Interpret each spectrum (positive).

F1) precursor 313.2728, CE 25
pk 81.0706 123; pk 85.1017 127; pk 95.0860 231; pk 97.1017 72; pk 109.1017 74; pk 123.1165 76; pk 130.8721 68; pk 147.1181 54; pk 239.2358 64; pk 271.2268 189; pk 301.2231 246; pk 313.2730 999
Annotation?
Composition C19H37O3+; not identified further. Class: Glycerolipids. Possibly formed in the source. Retention 1332 s.
Peak formulas, by exact mass: 313.2730 = C19H37O3+ (precursor); 271.2268 = C16H31O3+ (loss of C3H6); 123.1165 = C9H15+; 109.1017 = C8H13+; 97.1017 = C7H13+; 95.0860 = C7H11+; 85.1017 = C6H13+; 81.0706 = C6H9+

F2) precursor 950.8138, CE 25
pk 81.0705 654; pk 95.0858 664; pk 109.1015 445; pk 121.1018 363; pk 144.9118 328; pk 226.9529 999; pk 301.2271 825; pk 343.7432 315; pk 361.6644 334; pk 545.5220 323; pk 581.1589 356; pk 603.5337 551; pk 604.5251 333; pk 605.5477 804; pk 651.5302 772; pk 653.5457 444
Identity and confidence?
Best ion formula, uncertain: C61H108NO6+. Retention 1329 s.

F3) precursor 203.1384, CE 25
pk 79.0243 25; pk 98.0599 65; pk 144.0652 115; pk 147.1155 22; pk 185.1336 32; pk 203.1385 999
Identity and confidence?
Ion C9H19N2O3+, likely [M+H]+ of C9H18N2O3; structure open. Retention 1323 s.
Peak formulas, by exact mass: 203.1385 = C9H19N2O3+ (precursor); 144.0652 = C6H10NO3+ (loss of C3H9N); 98.0599 = C5H8NO+
Structure candidates for C9H18N2O3 [M+H]+, most likely first: 0.10 CCCNCCNC(=O)CCC(=O)O (in silico); 0.90 something else

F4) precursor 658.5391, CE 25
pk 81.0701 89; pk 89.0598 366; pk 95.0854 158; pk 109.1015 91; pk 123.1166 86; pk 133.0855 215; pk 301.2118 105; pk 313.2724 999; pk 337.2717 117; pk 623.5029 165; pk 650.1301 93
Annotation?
Composition C41H72NO5+; not identified further. Retention 1327 s.

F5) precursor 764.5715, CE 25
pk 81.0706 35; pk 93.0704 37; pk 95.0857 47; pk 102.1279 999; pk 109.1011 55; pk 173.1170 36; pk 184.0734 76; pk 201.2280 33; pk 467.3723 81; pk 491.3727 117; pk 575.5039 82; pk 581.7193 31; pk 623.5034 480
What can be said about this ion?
Low-mass fragments fit 109.1011 C8H13+, 102.1279 C6H16N+. Retention 1323 s.

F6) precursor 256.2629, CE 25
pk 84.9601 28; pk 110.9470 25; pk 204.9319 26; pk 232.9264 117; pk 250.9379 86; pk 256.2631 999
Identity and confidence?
Best ion formula, uncertain: C16H34NO+. This ion alone may not settle the call. Retention 1325 s.

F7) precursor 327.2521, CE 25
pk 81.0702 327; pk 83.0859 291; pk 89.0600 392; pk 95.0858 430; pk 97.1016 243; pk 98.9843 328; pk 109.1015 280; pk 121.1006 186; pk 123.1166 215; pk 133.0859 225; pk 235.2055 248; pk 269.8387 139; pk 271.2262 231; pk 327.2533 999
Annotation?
Best ion formula, uncertain: C19H35O4+. Retention 1333 s.
Peak formulas, by exact mass: 327.2533 = C19H35O4+ (precursor); 271.2262 = C16H31O3+ (loss of C3H4O); 235.2055 = C16H27O+ (loss of C3H8O3); 123.1166 = C9H15+; 121.1006 = C9H13+; 109.1015 = C8H13+; 97.1016 = C7H13+; 95.0858 = C7H11+; 83.0859 = C6H11+; 81.0702 = C6H9+

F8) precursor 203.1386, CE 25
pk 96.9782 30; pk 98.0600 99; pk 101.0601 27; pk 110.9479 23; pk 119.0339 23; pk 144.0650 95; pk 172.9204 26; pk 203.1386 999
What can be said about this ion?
Best ion formula, uncertain: C9H19N2O3+. Retention 1333 s.
Peak formulas, by exact mass: 203.1386 = C9H19N2O3+ (precursor); 144.0650 = C6H10NO3+ (loss of C3H9N); 101.0601 = C5H9O2+; 98.0600 = C5H8NO+

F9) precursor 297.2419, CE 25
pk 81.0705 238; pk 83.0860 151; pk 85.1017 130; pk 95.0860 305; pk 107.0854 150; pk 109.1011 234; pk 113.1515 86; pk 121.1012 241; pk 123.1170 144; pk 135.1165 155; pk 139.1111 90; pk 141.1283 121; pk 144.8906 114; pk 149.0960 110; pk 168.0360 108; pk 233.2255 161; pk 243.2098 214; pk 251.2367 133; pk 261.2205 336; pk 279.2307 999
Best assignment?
Composition C18H33O3+; not identified further. Retention 1324 s.
Peak formulas, by exact mass: 251.2367 = C17H31O+ (loss of CH2O2); 149.0960 = C10H13O+; 141.1283 = C9H17O+; 139.1111 = C9H15O+; 135.1165 = C10H15+; 123.1170 = C9H15+; 121.1012 = C9H13+; 109.1011 = C8H13+; 107.0854 = C8H11+; 95.0860 = C7H11+; 85.1017 = C6H13+; 83.0860 = C6H11+; 81.0705 = C6H9+

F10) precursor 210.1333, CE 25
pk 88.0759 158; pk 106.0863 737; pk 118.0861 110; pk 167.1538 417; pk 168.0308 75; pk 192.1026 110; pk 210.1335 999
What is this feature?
[M+H]+ of C8H19NO5; best candidate, uncertain: bis-tris, OCCN(CCO)C(CO)(CO)CO. Class: Organonitrogen compounds. The spectrum may be mixed. Retention 1331 s.
Peak formulas, by exact mass: 210.1335 = C8H20NO5+ (precursor); 118.0861 = C5H12NO2+ (loss of C3H8O3); 106.0863 = C4H12NO2+; 88.0759 = C4H10NO+
Structure candidates for C8H19NO5 [M+H]+, most likely first: 0.63 bis-tris, OCCN(CCO)C(CO)(CO)CO; 0.37 something else

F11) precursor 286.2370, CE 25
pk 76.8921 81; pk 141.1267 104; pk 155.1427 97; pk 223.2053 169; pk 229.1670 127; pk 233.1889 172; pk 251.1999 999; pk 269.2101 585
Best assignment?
Ion C16H32NO3+, likely [M+NH4]+ of C16H28O3; structure open. Retention 1324 s.
Peak formulas, by exact mass: 251.1999 = C16H27O2+ (loss of H2O + NH3); 223.2053 = C15H27O+ (loss of CH5NO2); 155.1427 = C10H19O+; 141.1267 = C9H17O+

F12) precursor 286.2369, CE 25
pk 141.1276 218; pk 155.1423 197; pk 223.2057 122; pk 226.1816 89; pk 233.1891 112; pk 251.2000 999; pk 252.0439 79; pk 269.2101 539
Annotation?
Ion C16H32NO3+, likely [M+NH4]+ of C16H28O3; structure open. Retention 1331 s.
Peak formulas, by exact mass: 251.2000 = C16H27O2+ (loss of H2O + NH3); 223.2057 = C15H27O+ (loss of CH5NO2); 155.1423 = C10H19O+; 141.1276 = C9H17O+

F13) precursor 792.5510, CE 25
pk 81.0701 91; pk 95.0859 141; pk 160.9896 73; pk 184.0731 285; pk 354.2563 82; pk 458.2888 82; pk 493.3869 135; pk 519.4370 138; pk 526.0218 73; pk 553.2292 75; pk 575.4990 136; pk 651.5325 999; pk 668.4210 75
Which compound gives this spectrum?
Composition C45H79NO8P+; not identified further. Retention 1330 s.

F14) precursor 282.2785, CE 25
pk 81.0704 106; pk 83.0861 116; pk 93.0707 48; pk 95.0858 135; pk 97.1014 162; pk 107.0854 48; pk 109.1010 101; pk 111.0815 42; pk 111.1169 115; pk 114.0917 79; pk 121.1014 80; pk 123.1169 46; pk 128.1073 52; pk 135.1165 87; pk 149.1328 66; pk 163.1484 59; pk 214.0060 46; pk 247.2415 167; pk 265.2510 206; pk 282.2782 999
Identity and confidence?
Composition C18H36NO+; not identified further. Class: Fatty Acyls. Retention 1328 s.
Peak formulas, by exact mass: 282.2782 = C18H36NO+ (precursor); 247.2415 = C18H31+ (loss of H2O + NH3); 149.1328 = C11H17+; 135.1165 = C10H15+; 128.1073 = C7H14NO+; 123.1169 = C9H15+; 121.1014 = C9H13+; 114.0917 = C6H12NO+; 111.1169 = C8H15+; 111.0815 = C7H11O+; 109.1010 = C8H13+; 107.0854 = C8H11+; 97.1014 = C7H13+; 95.0858 = C7H11+; 93.0707 = C7H9+; 83.0861 = C6H11+; 81.0704 = C6H9+

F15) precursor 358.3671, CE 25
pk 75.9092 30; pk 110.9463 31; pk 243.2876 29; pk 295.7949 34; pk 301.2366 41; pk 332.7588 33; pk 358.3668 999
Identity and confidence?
Best ion formula, uncertain: C22H48NO2+. Retention 1333 s.

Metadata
Mass spectrometer: Thermo Q Exactive Plus Orbitrap
Run type: pooled QC
Method: positive mode, reversed phase C18
Sample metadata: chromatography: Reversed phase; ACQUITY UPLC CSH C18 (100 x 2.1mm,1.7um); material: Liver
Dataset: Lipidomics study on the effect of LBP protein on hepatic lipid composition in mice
